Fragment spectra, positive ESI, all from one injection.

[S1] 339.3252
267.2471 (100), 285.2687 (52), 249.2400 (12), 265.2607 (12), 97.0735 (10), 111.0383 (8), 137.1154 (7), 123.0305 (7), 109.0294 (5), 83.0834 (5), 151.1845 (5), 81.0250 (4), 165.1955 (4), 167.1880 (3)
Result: The ion is C22H43O2+. A better scan would help confirm this. Some main peaks are unassigned, so the spectrum may be mixed. RT 2433 s.

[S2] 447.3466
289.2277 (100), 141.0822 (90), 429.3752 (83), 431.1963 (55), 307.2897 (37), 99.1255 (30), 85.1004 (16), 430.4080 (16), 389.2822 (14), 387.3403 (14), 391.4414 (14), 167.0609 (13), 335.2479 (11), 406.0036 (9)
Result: Tentative composition C28H47O4+. A better scan would help confirm this. Some main peaks are unassigned, so the spectrum may be mixed. RT 2333 s.

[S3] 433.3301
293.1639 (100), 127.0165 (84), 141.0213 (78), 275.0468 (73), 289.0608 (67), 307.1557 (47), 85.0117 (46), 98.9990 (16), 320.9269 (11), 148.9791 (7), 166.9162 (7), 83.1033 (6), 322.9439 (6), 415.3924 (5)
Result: Tentative composition C27H45O4+. A better scan would help confirm this. Some main peaks are unassigned, so the spectrum may be mixed. RT 2458 s.

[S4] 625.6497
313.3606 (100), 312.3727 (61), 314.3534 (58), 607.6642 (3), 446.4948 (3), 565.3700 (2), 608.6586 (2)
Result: Tentative composition C40H83N2O2+. The selected precursor is its M+2 isotope peak. RT 2357 s.

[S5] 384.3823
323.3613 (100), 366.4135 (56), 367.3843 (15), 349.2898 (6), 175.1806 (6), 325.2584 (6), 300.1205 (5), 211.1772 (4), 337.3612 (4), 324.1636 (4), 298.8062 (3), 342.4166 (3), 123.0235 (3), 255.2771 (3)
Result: Tentative composition C24H50NO2+. Some main peaks are unassigned, so the spectrum may be mixed. RT 2401 s.

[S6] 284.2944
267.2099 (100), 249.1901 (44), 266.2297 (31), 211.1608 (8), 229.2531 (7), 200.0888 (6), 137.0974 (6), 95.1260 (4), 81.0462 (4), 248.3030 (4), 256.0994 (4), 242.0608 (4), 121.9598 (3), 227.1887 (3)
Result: Tentative composition C18H38NO+. A better scan would help confirm this. RT 2356 s.

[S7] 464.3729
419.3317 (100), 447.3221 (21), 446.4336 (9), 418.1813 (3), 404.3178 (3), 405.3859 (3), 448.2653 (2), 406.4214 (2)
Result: Tentative composition C28H50NO4+. A better scan would help confirm this. Some main peaks are unassigned, so the spectrum may be mixed. RT 2408 s.

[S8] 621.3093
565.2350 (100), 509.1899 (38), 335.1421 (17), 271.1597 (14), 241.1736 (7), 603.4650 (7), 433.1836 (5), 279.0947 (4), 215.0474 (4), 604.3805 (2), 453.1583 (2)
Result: The ion is C33H51O7P2+. A better scan would help confirm this. RT 2456 s.

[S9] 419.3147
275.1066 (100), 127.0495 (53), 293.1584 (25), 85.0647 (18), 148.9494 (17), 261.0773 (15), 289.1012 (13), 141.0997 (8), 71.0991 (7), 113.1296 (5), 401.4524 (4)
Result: Tentative composition C26H43O4+. A better scan would help confirm this. Some main peaks are unassigned, so the spectrum may be mixed. RT 2378 s.

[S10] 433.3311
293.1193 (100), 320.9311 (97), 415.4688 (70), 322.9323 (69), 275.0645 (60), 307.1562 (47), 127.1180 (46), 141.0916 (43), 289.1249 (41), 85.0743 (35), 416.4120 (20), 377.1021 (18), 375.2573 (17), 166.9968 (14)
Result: Tentative composition C27H45O4+. A better scan would help confirm this. Some main peaks are unassigned, so the spectrum may be mixed. RT 2400 s.

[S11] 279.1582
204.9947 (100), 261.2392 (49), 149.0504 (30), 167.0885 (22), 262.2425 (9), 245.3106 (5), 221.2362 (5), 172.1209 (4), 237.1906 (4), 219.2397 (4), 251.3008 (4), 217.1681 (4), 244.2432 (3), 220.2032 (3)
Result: The ion is C16H23O4+. A better scan would help confirm this. Some main peaks are unassigned, so the spectrum may be mixed. RT 2366 s.

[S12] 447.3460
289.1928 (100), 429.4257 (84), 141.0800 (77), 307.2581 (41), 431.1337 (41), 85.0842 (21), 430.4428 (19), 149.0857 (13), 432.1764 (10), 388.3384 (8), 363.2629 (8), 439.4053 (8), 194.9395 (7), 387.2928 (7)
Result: Tentative composition C28H47O4+. A better scan would help confirm this. Some main peaks are unassigned, so the spectrum may be mixed. RT 2399 s.

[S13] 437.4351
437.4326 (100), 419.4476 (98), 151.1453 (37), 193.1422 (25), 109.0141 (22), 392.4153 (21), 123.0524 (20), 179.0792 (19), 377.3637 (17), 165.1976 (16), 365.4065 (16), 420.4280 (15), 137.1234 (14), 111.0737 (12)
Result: The ion is C29H57O2+. A better scan would help confirm this. Some main peaks are unassigned, so the spectrum may be mixed. RT 2410 s.

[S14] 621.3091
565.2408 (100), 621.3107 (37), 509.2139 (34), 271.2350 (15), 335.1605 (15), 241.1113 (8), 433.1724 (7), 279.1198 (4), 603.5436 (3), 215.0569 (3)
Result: The ion is C33H51O7P2+. A better scan would help confirm this. Some main peaks are unassigned, so the spectrum may be mixed. RT 2388 s.

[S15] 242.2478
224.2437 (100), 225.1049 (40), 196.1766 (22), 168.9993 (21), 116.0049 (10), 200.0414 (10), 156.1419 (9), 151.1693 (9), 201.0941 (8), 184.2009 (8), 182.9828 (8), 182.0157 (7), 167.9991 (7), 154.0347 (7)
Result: Tentative composition C15H32NO+. A better scan would help confirm this. RT 2403 s.

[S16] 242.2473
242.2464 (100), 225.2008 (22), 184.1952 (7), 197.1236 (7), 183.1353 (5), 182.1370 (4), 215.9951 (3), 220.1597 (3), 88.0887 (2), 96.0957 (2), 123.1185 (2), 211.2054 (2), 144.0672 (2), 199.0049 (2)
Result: Tentative composition C15H32NO+. A better scan would help confirm this. RT 2322 s.

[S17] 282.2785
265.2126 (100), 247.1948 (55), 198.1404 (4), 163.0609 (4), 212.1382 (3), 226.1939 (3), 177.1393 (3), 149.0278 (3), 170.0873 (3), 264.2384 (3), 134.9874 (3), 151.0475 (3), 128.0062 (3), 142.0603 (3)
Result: Tentative composition C18H36NO+. A better scan would help confirm this. Some main peaks are unassigned, so the spectrum may be mixed. RT 2361 s.

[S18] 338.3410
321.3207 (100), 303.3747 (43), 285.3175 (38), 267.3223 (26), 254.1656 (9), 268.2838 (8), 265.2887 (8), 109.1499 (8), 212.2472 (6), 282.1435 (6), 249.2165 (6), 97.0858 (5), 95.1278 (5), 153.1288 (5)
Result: The ion is C22H44NO+. A better scan would help confirm this. RT 2436 s.

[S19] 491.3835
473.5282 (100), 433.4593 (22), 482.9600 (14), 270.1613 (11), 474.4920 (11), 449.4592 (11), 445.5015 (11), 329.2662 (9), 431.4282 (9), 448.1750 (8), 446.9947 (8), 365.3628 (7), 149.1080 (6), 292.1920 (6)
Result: Tentative composition C29H51N2O4+. A better scan would help confirm this. RT 2447 s.

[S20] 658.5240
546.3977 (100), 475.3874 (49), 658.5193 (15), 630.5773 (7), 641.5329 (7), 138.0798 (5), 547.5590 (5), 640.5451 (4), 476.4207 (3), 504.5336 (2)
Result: Tentative formulas, best first: C37H72NO8+ (47% of fragment height). RT 2427 s.

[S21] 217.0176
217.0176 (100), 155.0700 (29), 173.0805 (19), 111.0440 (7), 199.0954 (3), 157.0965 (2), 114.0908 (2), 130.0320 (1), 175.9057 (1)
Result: By mass alone: 111.0440 C6H7O2+. RT 2375 s.

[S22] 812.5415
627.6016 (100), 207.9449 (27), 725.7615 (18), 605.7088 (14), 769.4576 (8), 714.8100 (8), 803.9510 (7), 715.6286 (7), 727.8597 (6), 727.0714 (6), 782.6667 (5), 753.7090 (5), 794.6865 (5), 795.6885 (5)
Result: Tentative composition C44H79NO10P+. RT 2394 s.

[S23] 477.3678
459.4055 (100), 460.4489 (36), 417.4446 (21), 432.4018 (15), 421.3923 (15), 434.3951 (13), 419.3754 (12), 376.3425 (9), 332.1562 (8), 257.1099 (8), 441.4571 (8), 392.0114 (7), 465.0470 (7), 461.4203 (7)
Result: Tentative composition C28H49N2O4+. A better scan would help confirm this. RT 2328 s.

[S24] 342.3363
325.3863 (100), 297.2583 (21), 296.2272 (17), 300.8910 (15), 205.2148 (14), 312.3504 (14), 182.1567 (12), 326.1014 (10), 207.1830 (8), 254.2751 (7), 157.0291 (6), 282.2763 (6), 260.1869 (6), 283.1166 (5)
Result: Tentative composition C21H44NO2+. A better scan would help confirm this. RT 2412 s.

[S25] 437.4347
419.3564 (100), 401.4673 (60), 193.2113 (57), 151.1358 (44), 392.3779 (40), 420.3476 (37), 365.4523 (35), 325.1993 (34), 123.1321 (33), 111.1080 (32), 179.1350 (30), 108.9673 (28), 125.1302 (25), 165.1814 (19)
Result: The ion is C29H57O2+. A better scan would help confirm this. Some main peaks are unassigned, so the spectrum may be mixed. RT 2347 s.

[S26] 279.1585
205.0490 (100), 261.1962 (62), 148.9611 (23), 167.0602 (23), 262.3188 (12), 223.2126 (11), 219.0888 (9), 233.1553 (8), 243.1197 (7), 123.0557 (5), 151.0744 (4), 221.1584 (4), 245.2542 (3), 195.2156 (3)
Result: The ion is C16H23O4+. A better scan would help confirm this. Some main peaks are unassigned, so the spectrum may be mixed. RT 2425 s.

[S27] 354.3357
284.3307 (100, C19H42N+ (C3H2O2 lost)), 103.0750 (9, C5H11O2+), 102.0545 (3)
Result: Likely formula C22H43NO2 ([M+H]+, ion C22H44NO2+). RT 2389 s.

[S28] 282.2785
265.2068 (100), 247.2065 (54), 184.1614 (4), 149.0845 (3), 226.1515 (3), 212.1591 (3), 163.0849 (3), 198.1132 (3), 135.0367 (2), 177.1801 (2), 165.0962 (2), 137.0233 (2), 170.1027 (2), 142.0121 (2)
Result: Tentative composition C18H36NO+. A better scan would help confirm this. Some main peaks are unassigned, so the spectrum may be mixed. RT 2423 s.

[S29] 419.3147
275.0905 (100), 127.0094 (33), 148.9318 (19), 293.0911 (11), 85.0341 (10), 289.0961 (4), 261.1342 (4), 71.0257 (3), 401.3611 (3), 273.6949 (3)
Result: The ion is C26H43O4+. A better scan would help confirm this. Some main peaks are unassigned, so the spectrum may be mixed. RT 2441 s.

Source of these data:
Organism: Homo sapiens
MS platform: LTQ Orbitrap Velos
Preparation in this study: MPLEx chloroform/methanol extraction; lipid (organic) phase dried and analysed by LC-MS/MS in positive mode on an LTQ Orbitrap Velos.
This injection: treatment: MERS-CoV delta16 mutant infection; time: 7 hours; material: Calu-3 2B4 cells; method: lipidomics, positive mode
Study: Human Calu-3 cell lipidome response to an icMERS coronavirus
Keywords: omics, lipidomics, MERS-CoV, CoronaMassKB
